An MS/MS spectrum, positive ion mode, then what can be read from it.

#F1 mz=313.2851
212.1648 (100, C12H22NO2+), 184.1698 (66, C11H22NO+), 313.2877 (22, C18H37N2O2+ precursor), 95.0855 (15, C7H11+), 102.1279 (13, C6H16N+), 81.0701 (13, C6H9+), 109.1011 (12, C8H13+), 277.2173 (12), 107.0858 (11, C8H11+), 121.1010 (11, C9H13+), 248.9007 (8), 266.9113 (7), 123.1169 (6, C9H15+), 84.9600 (6), 135.1174 (6, C10H15+), 185.0964 (6), 93.0700 (5, C7H9+), 211.0876 (5), 85.0650 (5, C5H9O+), 83.0859 (5, C6H11+), 159.0807 (5), 220.9065 (4)
-> Tentative composition C18H37N2O2+. This ion alone may not settle the call. tR 9.6 min.

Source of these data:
Source given for the study: environmental samples
Acquired on: Q Exactive
Preparation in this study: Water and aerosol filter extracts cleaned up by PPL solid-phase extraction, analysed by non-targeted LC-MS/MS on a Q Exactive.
Sample metadata: material: aerosol filter extract
Title: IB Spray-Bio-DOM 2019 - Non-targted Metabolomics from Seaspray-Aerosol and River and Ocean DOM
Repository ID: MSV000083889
